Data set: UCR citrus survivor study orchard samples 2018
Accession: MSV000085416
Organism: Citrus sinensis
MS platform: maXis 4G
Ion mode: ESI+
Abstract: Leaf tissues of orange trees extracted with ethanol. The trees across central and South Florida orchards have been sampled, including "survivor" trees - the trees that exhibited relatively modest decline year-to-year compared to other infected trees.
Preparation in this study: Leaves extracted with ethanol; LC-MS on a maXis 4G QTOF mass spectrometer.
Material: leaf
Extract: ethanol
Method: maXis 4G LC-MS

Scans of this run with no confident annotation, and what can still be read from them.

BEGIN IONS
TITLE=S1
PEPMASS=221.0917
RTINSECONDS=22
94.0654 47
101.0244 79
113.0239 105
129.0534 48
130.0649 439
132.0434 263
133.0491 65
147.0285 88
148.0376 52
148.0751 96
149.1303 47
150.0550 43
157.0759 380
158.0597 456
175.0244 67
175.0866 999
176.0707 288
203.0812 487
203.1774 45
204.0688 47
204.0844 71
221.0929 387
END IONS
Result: Tentatively Oxindolylalanine, NC(CC1C(=O)Nc2ccccc21)C(=O)O (C11H12N2O3, [M+H]+). (p = 0.60).
Ranked candidates for C11H12N2O3 [M+H]+: Oxindolylalanine, NC(CC1C(=O)Nc2ccccc21)C(=O)O 0.60; O=C(O)C1CC2c3ccccc3NOC2N1 0.04; 2-(3-amino-2-oxo-3,4-dihydro-1H-quinolin-4-yl)acetic acid, NC1C(=O)Nc2ccccc2C1CC(=O)O 0.04; O=C(O)C1CC2(O)c3ccccc3NC2N1 0.03; something else 0.29
Peak assignments: 94.0654 C6H8N+; 113.0239 C5H5O3+; 130.0649 C9H8N+; 148.0751 C9H10NO+; 150.0550 C8H8NO2+; 157.0759 C10H9N2+; 158.0597 C10H8NO+; 175.0866 C10H11N2O+; 176.0707 C10H10NO2+; 203.0812 C11H11N2O2+; 221.0929 C11H13N2O3+ (precursor)

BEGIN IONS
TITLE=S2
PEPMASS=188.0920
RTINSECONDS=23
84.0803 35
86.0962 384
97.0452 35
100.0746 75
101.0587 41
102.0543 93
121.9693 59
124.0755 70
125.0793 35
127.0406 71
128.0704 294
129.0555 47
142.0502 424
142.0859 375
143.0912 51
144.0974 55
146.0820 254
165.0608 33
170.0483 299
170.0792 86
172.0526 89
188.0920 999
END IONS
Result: Likely formula C8H13NO4 ([M+H]+, ion C8H14NO4+). (p = 0.83).
Peak assignments: 84.0803 C5H10N+; 86.0962 C5H12N+; 102.0543 C4H8NO2+; 124.0755 C7H10NO+; 128.0704 C6H10NO2+; 129.0555 C6H9O3+; 142.0502 C6H8NO3+; 142.0859 C7H12NO2+; 146.0820 C6H12NO3+; 188.0920 C8H14NO4+ (precursor)

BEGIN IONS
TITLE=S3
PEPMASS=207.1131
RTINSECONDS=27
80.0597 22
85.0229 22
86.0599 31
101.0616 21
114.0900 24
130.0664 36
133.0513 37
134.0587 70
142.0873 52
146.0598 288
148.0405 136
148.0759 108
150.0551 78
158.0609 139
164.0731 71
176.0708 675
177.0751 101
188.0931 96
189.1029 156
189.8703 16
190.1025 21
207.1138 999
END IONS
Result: Likely formula C11H14N2O2 ([M+H]+, ion C11H15N2O2+). This scan alone may not settle the call. (p = 0.77).
Peak assignments: 86.0599 C4H8NO+; 146.0598 C9H8NO+; 148.0759 C9H10NO+; 150.0551 C8H8NO2+; 158.0609 C10H8NO+; 176.0708 C10H10NO2+; 189.1029 C11H13N2O+; 207.1138 C11H15N2O2+ (precursor)

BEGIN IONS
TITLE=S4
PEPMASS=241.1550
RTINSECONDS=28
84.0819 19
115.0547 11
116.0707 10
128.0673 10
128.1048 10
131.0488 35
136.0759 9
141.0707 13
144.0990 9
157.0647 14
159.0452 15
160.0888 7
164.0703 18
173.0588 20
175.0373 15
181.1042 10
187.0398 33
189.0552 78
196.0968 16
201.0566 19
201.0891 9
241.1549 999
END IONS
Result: Best ion formula, uncertain: C12H21N2O3+. The call may need more than this one scan.

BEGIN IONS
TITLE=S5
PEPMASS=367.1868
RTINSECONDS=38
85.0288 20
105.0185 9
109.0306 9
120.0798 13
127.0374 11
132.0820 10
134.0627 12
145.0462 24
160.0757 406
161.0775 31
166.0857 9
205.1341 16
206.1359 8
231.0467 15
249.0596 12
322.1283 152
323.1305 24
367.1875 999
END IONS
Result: Tentatively CN(C)CCc1c[nH]c2ccc(OC3OC(CO)C(O)C(O)C3O)cc12 or a related isomer (C18H26N2O6, [M+H]+). (p = 0.52).
Ranked candidates for C18H26N2O6 [M+H]+: CN(C)CCc1c[nH]c2ccc(OC3OC(CO)C(O)C(O)C3O)cc12 0.52; CN(C)CCc1c[nH]c2cc(OC3OC(CO)C(O)C(O)C3O)ccc12 0.18; something else 0.30
Peak assignments: 85.0288 C4H5O2+; 160.0757 C10H10NO+; 322.1283 C16H20NO6+; 367.1875 C18H27N2O6+ (precursor)

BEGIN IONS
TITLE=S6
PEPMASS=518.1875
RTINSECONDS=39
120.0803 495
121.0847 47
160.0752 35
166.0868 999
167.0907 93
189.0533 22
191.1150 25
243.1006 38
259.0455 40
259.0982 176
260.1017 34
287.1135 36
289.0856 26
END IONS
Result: Best ion formula, uncertain: C22H32NO13+. (p = 0.88).
Peak assignments: 120.0803 C8H10N+; 166.0868 C9H12NO2+; 259.0455 C10H11O8+; 259.0982 C18H13NO+•

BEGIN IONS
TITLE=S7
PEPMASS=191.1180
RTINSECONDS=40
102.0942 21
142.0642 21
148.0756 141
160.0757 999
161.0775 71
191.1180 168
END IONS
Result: [M+H]+ of C11H14N2O, probably N-Methylserotonin, CNCCc1c[nH]c2ccc(O)cc12. Likely class: Indoles and derivatives. (p = 0.77).
Ranked candidates for C11H14N2O [M+H]+: N-Methylserotonin, CNCCc1c[nH]c2ccc(O)cc12 0.77; something else 0.23
Peak assignments: 148.0756 C9H10NO+; 160.0757 C10H10NO+; 191.1180 C11H15N2O+ (precursor)

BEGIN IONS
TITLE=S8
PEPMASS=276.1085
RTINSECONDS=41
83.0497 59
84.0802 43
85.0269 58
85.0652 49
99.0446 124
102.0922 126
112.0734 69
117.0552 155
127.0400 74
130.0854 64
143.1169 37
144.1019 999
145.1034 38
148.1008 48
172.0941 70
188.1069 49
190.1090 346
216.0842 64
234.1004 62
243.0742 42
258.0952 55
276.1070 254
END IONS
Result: Precursor loses C3H2O3 to 190.1090. Fragments with one fitting formula: 144.1019 C7H14NO2+, 117.0552 C5H9O3+, 99.0446 C5H7O2+, 83.0497 C5H7O+.

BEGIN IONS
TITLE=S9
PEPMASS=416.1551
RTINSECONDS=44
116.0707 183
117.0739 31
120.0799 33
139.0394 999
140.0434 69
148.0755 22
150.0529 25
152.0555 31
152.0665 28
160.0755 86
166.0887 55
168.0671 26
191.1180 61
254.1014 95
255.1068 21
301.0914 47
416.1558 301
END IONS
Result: Best ion formula, uncertain: C18H26NO10+. (p = 0.89).
Peak assignments: 116.0707 C5H10NO2+; 139.0394 C7H7O3+; 160.0755 C10H10NO+; 254.1014 C12H16NO5+; 301.0914 C13H17O8+; 416.1558 C18H26NO10+ (precursor)

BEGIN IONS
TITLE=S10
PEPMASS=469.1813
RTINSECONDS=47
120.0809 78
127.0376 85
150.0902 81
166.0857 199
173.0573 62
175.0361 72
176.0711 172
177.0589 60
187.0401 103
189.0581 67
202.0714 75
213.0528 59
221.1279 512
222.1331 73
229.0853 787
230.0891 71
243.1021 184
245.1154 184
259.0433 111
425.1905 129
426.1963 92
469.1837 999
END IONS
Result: Precursor loses CO2 to 425.1905. Fragments with one fitting formula: 120.0809 C8H10N+.

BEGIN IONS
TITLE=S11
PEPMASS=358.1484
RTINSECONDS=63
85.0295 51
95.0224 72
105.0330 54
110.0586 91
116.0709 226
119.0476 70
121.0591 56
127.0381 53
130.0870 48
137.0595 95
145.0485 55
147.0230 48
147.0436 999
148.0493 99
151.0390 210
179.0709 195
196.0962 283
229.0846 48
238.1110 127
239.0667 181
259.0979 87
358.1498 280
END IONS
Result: Precursor loses C6H10O5 to 196.0962. Fragments with one fitting formula: 116.0709 C5H10NO2+.

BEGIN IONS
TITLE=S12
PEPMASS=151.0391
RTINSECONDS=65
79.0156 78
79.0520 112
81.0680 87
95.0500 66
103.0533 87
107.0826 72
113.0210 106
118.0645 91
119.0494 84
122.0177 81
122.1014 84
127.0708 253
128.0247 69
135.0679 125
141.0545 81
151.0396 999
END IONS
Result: Best ion formula, uncertain: C8H7O3+. May be an in-source fragment.

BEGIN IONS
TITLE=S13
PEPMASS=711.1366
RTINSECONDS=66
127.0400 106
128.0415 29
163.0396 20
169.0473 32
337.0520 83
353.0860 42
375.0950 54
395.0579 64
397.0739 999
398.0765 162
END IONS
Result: Best ion formula, uncertain: C28H32NaO20+. (p = 0.61).
Peak assignments: 337.0520 C13H14NaO9+; 395.0579 C15H16NaO11+; 397.0739 C15H18NaO11+

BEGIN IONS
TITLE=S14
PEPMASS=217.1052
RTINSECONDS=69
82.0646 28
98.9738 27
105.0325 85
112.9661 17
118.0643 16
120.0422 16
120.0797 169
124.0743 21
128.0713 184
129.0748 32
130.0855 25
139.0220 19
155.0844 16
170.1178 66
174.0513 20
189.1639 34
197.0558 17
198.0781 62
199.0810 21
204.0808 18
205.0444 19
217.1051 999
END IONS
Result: Fragments with one fitting formula: 118.0643 C8H8N+, 82.0646 C5H8N+.

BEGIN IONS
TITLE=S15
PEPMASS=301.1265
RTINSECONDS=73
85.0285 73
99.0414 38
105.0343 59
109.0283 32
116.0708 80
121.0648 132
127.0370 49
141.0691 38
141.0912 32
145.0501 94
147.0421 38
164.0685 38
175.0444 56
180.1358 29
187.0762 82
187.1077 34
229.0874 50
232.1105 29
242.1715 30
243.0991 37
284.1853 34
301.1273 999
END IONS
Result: Fragments with one fitting formula: 141.0912 C8H13O2+, 141.0691 C11H9+, 121.0648 C8H9O+, 116.0708 C5H10NO2+, 85.0285 C4H5O2+.

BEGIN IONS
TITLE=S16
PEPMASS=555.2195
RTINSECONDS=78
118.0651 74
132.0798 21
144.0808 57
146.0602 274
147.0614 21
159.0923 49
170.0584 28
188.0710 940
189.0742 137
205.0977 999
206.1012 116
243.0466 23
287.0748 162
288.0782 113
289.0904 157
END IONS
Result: Fragments with one fitting formula: 144.0808 C10H10N+, 118.0651 C8H8N+.

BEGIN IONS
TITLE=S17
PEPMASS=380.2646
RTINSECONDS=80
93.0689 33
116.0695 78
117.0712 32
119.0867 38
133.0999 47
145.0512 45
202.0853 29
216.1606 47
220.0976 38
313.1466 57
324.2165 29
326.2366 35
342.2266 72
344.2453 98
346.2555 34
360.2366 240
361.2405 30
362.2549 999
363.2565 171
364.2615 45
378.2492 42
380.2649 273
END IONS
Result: Precursor loses H2O to 362.2549. Formula candidates: C18H38NO7+ (39% of fragment height). If right, neutral C18H37NO7, [M+H]+.

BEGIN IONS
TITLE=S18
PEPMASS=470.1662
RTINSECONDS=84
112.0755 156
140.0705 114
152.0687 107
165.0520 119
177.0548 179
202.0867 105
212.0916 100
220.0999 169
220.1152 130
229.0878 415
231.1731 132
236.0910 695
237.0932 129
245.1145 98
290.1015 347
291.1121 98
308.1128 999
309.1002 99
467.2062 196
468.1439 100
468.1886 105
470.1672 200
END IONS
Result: Best ion formula, uncertain: C21H28NO11+. (p = 0.63).
Peak assignments: 112.0755 C6H10NO+; 140.0705 C7H10NO2+; 177.0548 C10H9O3+; 202.0867 C12H12NO2+; 212.0916 C10H14NO4+; 229.0878 C17H11N+•; 231.1731 C16H23O+; 236.0910 C12H14NO4+; 290.1015 C15H16NO5+; 308.1128 C15H18NO6+; 470.1672 C21H28NO11+ (precursor)

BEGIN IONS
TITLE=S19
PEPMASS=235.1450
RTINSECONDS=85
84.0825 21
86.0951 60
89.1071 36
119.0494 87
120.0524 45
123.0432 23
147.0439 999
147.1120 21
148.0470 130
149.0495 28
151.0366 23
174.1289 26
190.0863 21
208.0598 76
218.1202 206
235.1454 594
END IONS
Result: [M+H]+ of C13H18N2O2, probably Coumaroyl putrescin, NCCCCNC(=O)C=Cc1ccc(O)cc1. Likely class: Cinnamic acids and derivatives. (p = 0.73).
Ranked candidates for C13H18N2O2 [M+H]+: Coumaroyl putrescin, NCCCCNC(=O)C=Cc1ccc(O)cc1 0.73; something else 0.27
Peak assignments: 119.0494 C8H7O+ from *C=Cc1ccc(O)cc1; 147.0439 C9H7O2+ coumaroyl acylium; 235.1454 C13H19N2O2+ (precursor)

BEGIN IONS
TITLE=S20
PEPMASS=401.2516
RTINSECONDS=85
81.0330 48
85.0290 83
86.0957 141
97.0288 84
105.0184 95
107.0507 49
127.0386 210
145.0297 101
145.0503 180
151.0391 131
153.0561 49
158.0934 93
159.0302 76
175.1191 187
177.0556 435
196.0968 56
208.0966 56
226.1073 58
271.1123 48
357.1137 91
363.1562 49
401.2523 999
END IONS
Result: Fragments with one fitting formula: 105.0184 C3H5O4+, 97.0288 C5H5O2+, 86.0957 C5H12N+, 85.0290 C4H5O2+. Commonly read as 86.0957 (leucine or isoleucine immonium), though other structures fit.

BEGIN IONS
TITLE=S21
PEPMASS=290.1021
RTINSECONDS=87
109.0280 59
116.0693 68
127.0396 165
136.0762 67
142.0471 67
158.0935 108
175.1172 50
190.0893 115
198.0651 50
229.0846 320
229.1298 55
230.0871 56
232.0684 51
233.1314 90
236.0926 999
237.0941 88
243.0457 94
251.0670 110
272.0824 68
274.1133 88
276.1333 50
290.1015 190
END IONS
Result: Best ion formula, uncertain: C15H16NO5+. This ion alone may not settle the call. (p = 0.80).
Peak assignments: 109.0280 C6H5O2+; 127.0396 C6H7O3+; 136.0762 C8H10NO+; 236.0926 C12H14NO4+; 290.1015 C15H16NO5+ (precursor)

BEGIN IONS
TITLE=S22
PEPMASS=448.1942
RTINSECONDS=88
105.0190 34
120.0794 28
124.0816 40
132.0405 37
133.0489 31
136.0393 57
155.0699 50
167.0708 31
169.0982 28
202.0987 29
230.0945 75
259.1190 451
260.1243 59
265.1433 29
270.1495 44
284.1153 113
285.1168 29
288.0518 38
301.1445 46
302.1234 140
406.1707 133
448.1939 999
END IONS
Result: Fragments with one fitting formula: 167.0708 C9H11O3+, 105.0190 C3H5O4+.
